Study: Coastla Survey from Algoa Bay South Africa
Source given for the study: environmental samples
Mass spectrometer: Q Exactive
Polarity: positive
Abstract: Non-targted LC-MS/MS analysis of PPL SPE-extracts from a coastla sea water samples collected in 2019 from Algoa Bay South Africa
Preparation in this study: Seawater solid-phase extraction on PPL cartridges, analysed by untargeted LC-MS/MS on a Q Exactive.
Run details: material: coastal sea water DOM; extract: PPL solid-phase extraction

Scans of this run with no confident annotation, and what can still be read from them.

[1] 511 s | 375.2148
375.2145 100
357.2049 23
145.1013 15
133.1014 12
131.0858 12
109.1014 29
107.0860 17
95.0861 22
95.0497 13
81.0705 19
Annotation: Precursor loses H2O to 357.2049. Small ions: 131.0858 C10H11+, 109.1014 C8H13+, 107.0860 C8H11+, 95.0861 C7H11+, 95.0497 C6H7O+, 81.0705 C6H9+. Ranked ion formulas (unconfirmed): C20H32NaO5+ 0.18.

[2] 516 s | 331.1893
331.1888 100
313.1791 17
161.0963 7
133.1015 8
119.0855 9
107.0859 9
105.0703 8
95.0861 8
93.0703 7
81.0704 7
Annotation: Precursor loses H2O to 313.1791. Small ions: 119.0855 C9H11+, 107.0859 C8H11+, 105.0703 C8H9+, 95.0861 C7H11+, 93.0703 C7H9+, 81.0704 C6H9+.

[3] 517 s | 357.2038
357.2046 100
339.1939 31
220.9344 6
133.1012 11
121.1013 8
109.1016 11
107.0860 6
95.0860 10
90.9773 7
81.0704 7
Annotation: Ion C20H30NaO4+, likely [M+Na]+ of C20H30O4; structure open. Confidence 0.83.
Peaks:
- 81.0704: C6H9+
- 95.0860: C7H11+
- 107.0860: C8H11+
- 109.1016: C8H13+
- 339.1939: C20H28NaO3+ loss of H2O
- 357.2046: C20H30NaO4+ (precursor)

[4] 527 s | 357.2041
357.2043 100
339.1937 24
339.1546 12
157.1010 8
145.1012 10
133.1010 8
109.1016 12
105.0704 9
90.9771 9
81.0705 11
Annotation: Tentative composition C20H30NaO4+. Confidence 0.69.
Peaks:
- 81.0705: C6H9+
- 105.0704: C8H9+
- 109.1016: C8H13+
- 157.1010: C12H13+
- 339.1937: C20H28NaO3+ loss of H2O
- 357.2043: C20H30NaO4+ (precursor)

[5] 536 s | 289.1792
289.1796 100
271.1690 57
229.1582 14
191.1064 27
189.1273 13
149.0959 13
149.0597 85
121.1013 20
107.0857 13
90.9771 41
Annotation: Ion C18H25O3+, likely [M+H]+ of C18H24O3; structure open. Confidence 0.87.
Peaks:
- 107.0857: C8H11+
- 149.0597: C9H9O2+
- 149.0959: C10H13O+
- 189.1273: C13H17O+
- 191.1064: C12H15O2+ loss of C6H10O
- 229.1582: C16H21O+ loss of C2H4O2
- 271.1690: C18H23O2+ loss of H2O
- 289.1796: C18H25O3+ (precursor)

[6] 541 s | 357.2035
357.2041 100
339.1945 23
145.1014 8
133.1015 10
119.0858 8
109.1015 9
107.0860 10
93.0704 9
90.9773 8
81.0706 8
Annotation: Ion C20H30NaO4+, likely [M+Na]+ of C20H30O4; structure open. Confidence 0.82.
Peaks:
- 81.0706: C6H9+
- 93.0704: C7H9+
- 107.0860: C8H11+
- 109.1015: C8H13+
- 119.0858: C9H11+
- 339.1945: C20H28NaO3+ loss of H2O
- 357.2041: C20H30NaO4+ (precursor)

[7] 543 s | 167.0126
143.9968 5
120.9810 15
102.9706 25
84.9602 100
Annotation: Reads as inorganic or metal-containing ion. Confidence 0.80.

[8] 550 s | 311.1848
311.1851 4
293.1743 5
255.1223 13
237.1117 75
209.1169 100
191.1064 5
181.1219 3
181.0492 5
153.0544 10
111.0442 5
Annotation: Tentative composition C17H27O5+. Confidence 0.83.
Peaks:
- 111.0442: C6H7O2+
- 153.0544: C8H9O3+
- 181.0492: C9H9O4+
- 191.1064: C12H15O2+
- 209.1169: C12H17O3+
- 237.1117: C13H17O4+ loss of C4H10O
- 255.1223: C13H19O5+ loss of C4H8
- 293.1743: C17H25O4+ loss of H2O
- 311.1851: C17H27O5+ (precursor)

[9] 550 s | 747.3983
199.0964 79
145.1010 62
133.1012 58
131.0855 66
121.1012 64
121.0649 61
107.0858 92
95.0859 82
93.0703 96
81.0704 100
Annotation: Small ions: 131.0855 C10H11+, 121.0649 C8H9O+, 107.0858 C8H11+, 95.0859 C7H11+, 93.0703 C7H9+, 81.0704 C6H9+. Ranked ion formulas (unconfirmed): C33H63O18+ 0.13.

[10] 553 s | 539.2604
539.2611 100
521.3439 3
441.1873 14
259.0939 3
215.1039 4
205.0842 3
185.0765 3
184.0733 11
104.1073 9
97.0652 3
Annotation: Small ions: 104.1073 C5H14NO+, 97.0652 C6H9O+. Commonly read as 104.1073 (choline), though other structures fit.

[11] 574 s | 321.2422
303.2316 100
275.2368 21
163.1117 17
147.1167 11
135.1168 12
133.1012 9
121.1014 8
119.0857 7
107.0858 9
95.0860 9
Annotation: Tentatively 12,15-Epoxy-13,14-dimethyloctadeca-12,14,16-trienoic acid, CC=Cc1oc(CCCCCCCCCCC(=O)O)c(C)c1C or a related isomer (C20H32O3, [M+H]+). Confidence 0.58.
Peaks:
- 95.0860: C7H11+
- 107.0858: C8H11+
- 119.0857: C9H11+
- 135.1168: C10H15+
- 147.1167: C11H15+
- 163.1117: C11H15O+
- 275.2368: C19H31O+ loss of CH2O2
- 303.2316: C20H31O2+ loss of H2O
Ranked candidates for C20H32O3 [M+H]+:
- 12,15-Epoxy-13,14-dimethyloctadeca-12,14,16-trienoic acid, CC=Cc1oc(CCCCCCCCCCC(=O)O)c(C)c1C: 0.58
- 6-Oxocativic acid, CC1=CC(=O)C2C(C)(C)CCCC2(C)C1CCC(C)CC(=O)O: 0.06
- none of these: 0.36

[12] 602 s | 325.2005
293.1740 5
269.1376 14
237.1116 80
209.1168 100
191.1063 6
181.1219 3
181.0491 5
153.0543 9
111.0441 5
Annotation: Ion C18H29O5+, likely [M+H]+ of C18H28O5; structure open. Confidence 0.84.
Peaks:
- 111.0441: C6H7O2+
- 153.0543: C8H9O3+
- 181.0491: C9H9O4+
- 191.1063: C12H15O2+
- 209.1168: C12H17O3+
- 237.1116: C13H17O4+ loss of C5H12O

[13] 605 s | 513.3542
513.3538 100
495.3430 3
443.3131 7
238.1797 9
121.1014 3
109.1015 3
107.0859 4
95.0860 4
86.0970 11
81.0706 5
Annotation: Small ions: 109.1015 C8H13+, 107.0859 C8H11+, 95.0860 C7H11+, 86.0970 C5H12N+. Commonly read as 86.0970 (leucine or isoleucine immonium), though other structures fit. Ranked ion formulas (unconfirmed): C27H49N2O7+ 0.25.

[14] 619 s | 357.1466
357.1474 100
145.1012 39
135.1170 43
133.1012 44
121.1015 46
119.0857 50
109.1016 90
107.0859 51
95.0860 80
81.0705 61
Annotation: Small ions: 135.1170 C10H15+, 119.0857 C9H11+, 109.1016 C8H13+, 107.0859 C8H11+, 95.0860 C7H11+, 81.0705 C6H9+.

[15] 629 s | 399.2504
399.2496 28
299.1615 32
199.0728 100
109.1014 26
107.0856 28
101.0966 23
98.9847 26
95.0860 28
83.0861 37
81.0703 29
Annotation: Tentative composition C23H36NaO4+. Confidence 0.58.
Peaks:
- 81.0703: C6H9+
- 83.0861: C6H11+
- 95.0860: C7H11+
- 101.0966: C6H13O+
- 107.0856: C8H11+
- 109.1014: C8H13+
- 199.0728: C11H12NaO2+
- 299.1615: C17H24NaO3+
- 399.2496: C23H36NaO4+ (precursor)

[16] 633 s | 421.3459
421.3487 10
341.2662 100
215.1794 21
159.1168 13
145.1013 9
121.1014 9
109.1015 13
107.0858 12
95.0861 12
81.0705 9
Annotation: Tentative composition C30H45O+. Some main peaks are unassigned, so the spectrum may be mixed.

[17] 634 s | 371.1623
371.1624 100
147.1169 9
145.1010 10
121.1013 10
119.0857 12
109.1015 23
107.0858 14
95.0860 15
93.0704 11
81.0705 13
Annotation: Small ions: 147.1169 C11H15+, 119.0857 C9H11+, 109.1015 C8H13+, 107.0858 C8H11+, 95.0860 C7H11+, 93.0704 C7H9+, 81.0705 C6H9+.

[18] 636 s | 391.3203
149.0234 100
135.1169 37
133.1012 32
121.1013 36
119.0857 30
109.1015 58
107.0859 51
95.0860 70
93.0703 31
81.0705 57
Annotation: Ion C25H43O3+, likely [M+H]+ of C25H42O3; structure open. Likely class: Prenol lipids. Confidence 0.82.
Peaks:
- 81.0705: C6H9+
- 93.0703: C7H9+
- 95.0860: C7H11+
- 107.0859: C8H11+
- 109.1015: C8H13+
- 119.0857: C9H11+
- 135.1169: C10H15+

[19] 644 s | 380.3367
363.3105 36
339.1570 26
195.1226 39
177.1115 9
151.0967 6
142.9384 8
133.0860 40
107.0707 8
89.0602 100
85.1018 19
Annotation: [M+NH4]+ of C20H42O5; probably 3,6,9,12-Tetraoxatetracosan-1-ol, CCCCCCCCCCCCOCCOCCOCCOCCO or a near isomer. Likely class: Organooxygen compounds. Confidence 0.80.
Peaks:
- 85.1018: C6H13+
- 107.0707: C4H11O3+
- 151.0967: C6H15O4+
- 195.1226: C8H19O5+
- 363.3105: C20H43O5+ loss of NH3
Ranked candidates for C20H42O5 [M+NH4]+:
- 3,6,9,12-Tetraoxatetracosan-1-ol, CCCCCCCCCCCCOCCOCCOCCOCCO: 0.80
- 2-[2-[2-[2-(3-methylundecoxy)ethoxy]ethoxy]ethoxy]ethanol, CCCCCCCCC(C)CCOCCOCCOCCOCCO: 0.06
- none of these: 0.14

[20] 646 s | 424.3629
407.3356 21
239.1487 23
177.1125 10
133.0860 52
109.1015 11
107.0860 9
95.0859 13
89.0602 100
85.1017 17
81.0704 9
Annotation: [M+NH4]+ of C22H46O6; probably Laureth-5, CCCCCCCCCCCCOCCOCCOCCOCCOCCO or a near isomer. Likely class: Organooxygen compounds. Confidence 0.78.
Peaks:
- 81.0704: C6H9+
- 85.1017: C6H13+
- 95.0859: C7H11+
- 107.0860: C8H11+
- 109.1015: C8H13+
- 239.1487: C10H23O6+
Ranked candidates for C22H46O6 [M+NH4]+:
- Laureth-5, CCCCCCCCCCCCOCCOCCOCCOCCOCCO: 0.78
- none of these: 0.22

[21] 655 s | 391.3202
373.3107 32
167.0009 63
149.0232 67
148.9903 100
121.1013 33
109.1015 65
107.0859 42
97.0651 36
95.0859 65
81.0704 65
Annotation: Ion C25H43O3+, likely [M+H]+ of C25H42O3; structure open. Likely class: Prenol lipids. Confidence 0.82.
Peaks:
- 81.0704: C6H9+
- 95.0859: C7H11+
- 97.0651: C6H9O+
- 107.0859: C8H11+
- 109.1015: C8H13+
- 373.3107: C25H41O2+ loss of H2O

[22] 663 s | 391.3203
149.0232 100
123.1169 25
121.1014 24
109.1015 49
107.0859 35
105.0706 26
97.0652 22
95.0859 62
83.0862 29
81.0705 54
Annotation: Ion C25H43O3+, likely [M+H]+ of C25H42O3; structure open. Likely class: Prenol lipids. Confidence 0.82.
Peaks:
- 81.0705: C6H9+
- 83.0862: C6H11+
- 95.0859: C7H11+
- 97.0652: C6H9O+
- 105.0706: C8H9+
- 107.0859: C8H11+
- 109.1015: C8H13+
- 123.1169: C9H15+

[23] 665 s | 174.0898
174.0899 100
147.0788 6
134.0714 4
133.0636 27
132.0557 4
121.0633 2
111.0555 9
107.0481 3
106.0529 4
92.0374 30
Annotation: Precursor loses HCN to 147.0788. Small ions: 134.0714 C7H8N3+, 132.0557 C7H6N3+.

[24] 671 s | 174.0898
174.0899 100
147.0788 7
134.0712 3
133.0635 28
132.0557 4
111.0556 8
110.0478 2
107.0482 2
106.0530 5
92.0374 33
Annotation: Precursor loses HCN to 147.0788. Small ions: 134.0712 C7H8N3+, 132.0557 C7H6N3+.

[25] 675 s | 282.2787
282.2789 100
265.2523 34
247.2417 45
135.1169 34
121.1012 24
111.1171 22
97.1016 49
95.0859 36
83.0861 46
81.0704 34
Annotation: Tentatively the lipid FA 18:1 amide (C18H35NO, [M+H]+). Confidence 0.52.
Peaks:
- 81.0704: C6H9+
- 83.0861: C6H11+
- 95.0859: C7H11+
- 97.1016: C7H13+
- 111.1171: C8H15+
- 135.1169: C10H15+
- 247.2417: C18H31+ loss of H2O + NH3
- 265.2523: C18H33O+ loss of NH3
- 282.2789: C18H36NO+ (precursor)

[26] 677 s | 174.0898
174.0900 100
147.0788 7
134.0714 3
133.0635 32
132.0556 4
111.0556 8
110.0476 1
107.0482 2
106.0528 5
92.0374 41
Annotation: Precursor loses HCN to 147.0788. Small ions: 134.0714 C7H8N3+, 132.0556 C7H6N3+.

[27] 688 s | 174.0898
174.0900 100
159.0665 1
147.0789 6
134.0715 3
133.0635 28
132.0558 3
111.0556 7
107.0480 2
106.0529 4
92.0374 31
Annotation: Precursor loses HCN to 147.0789. Small ions: 134.0715 C7H8N3+, 132.0558 C7H6N3+.

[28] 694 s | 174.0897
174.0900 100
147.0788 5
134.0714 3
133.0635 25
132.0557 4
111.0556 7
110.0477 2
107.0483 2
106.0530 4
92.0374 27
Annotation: Precursor loses HCN to 147.0788. Small ions: 134.0714 C7H8N3+, 132.0557 C7H6N3+.

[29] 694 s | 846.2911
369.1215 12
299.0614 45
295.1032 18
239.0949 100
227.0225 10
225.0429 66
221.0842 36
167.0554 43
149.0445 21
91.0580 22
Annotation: Reads as siloxane background ion. Confidence 0.95.

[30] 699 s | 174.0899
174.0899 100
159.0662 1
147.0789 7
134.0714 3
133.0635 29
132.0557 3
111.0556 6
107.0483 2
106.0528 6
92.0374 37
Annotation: Precursor loses HCN to 147.0789. Small ions: 134.0714 C7H8N3+, 132.0557 C7H6N3+.

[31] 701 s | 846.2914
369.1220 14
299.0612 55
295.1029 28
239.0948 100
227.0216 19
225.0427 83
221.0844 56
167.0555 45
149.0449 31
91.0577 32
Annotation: Reads as siloxane background ion. Confidence 0.95.

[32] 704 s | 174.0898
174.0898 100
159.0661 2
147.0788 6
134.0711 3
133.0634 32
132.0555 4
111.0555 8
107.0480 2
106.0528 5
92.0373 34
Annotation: Precursor loses HCN to 147.0788. Small ions: 134.0711 C7H8N3+, 132.0555 C7H6N3+.

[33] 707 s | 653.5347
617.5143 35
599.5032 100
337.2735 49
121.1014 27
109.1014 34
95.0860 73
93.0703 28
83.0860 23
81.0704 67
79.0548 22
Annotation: Tentative composition C39H73O7+.
Peaks:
- 79.0548: C6H7+
- 81.0704: C6H9+
- 83.0860: C6H11+
- 93.0703: C7H9+
- 95.0860: C7H11+
- 109.1014: C8H13+
- 337.2735: C21H37O3+
- 599.5032: C39H67O4+ loss of 3 H2O
- 617.5143: C39H69O5+ loss of 2 H2O

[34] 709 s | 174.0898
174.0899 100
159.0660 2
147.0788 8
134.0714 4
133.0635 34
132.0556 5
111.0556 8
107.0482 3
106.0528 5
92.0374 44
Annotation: Precursor loses HCN to 147.0788. Small ions: 134.0714 C7H8N3+, 132.0556 C7H6N3+.
